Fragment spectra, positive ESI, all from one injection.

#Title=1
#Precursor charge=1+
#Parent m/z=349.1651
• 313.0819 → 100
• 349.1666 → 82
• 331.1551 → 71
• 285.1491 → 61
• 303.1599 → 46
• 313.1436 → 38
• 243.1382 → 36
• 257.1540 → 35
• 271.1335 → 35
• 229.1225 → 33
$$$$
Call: Fragments: 331.1551 C19H23O5+, 285.1491 C18H21O3+. C19H25O6+; most likely C19H24O6 as [M+H]+. No structure assigned. (p = 0.88). Observed at 5.8 min.

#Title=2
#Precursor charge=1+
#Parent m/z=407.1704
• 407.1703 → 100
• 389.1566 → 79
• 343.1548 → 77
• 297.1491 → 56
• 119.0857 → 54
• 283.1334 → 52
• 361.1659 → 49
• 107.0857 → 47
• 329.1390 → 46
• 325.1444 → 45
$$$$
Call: Assigned ions: 343.1548 C20H23O5+, 297.1491 C19H21O3+. C21H27O8+; most likely C21H26O8 as [M+H]+. No structure assigned. Class: Prenol lipids. (p = 0.85). Observed at 5.8 min.

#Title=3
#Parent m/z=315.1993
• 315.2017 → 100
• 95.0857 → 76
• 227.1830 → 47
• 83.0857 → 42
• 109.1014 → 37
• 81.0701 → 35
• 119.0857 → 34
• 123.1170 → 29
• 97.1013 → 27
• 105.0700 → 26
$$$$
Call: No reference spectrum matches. Candidate ion formulas, none certain: C17H31O3S+ (92% of fragment height). Assuming C17H31O3S+: fragment formulas: 227.1830 C14H27S+, 109.1014 C8H13+, 95.0857 C7H11+, 83.0857 C6H11+. Observed at 5.9 min.

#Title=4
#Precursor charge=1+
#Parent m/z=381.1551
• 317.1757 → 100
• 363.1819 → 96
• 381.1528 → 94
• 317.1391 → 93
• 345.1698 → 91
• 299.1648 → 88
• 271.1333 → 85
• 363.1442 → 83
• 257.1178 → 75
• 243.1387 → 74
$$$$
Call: Fragments: 363.1442 C19H23O7+, 317.1391 C18H21O5+, 271.1333 C17H19O3+, 257.1178 C16H17O3+. C19H25O8+; most likely C19H24O8 as [M+H]+. No structure assigned. (p = 0.93). Observed at 6.0 min.

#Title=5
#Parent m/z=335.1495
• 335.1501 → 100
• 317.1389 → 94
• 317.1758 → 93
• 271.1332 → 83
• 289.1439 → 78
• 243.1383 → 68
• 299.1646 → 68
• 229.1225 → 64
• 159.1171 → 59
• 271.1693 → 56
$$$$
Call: Assigned ions: 317.1389 C18H21O5+, 271.1332 C17H19O3+. C18H23O6+; most likely C18H22O6 as [M+H]+. No structure assigned. (p = 0.75). Observed at 6.0 min.

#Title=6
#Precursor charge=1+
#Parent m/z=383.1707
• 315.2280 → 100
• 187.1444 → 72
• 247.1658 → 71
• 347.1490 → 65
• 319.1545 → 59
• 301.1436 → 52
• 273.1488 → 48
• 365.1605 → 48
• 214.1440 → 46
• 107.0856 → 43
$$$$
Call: Peaks explained: 347.1490 C19H23O6+, 319.1545 C18H23O5+, 301.1436 C18H21O4+. C19H27O8+; most likely C19H26O8 as [M+H]+. No structure assigned. (p = 0.86). Observed at 6.0 min.

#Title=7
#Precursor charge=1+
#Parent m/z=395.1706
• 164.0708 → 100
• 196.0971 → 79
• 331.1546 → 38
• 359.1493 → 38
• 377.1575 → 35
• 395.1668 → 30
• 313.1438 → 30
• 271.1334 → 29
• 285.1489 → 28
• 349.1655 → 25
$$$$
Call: Assigned ions: 359.1493 C20H23O6+, 331.1546 C19H23O5+, 313.1438 C19H21O4+. C20H27O8+; most likely C20H26O8 as [M+H]+. No structure assigned. (p = 0.97). Observed at 6.0 min.

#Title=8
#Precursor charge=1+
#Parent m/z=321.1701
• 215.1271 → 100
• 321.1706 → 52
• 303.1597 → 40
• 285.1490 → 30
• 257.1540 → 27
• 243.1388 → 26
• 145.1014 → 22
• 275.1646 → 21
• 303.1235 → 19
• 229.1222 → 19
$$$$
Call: Fragment formulas: 303.1597 C18H23O4+, 285.1490 C18H21O3+, 257.1540 C17H21O2+, 215.1271 C11H19O4+. C18H25O5+; most likely C18H24O5 as [M+H]+. No structure assigned. (p = 0.88). Observed at 6.1 min.

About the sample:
Source given for the study: environmental samples
Acquired on: Q Exactive
Sample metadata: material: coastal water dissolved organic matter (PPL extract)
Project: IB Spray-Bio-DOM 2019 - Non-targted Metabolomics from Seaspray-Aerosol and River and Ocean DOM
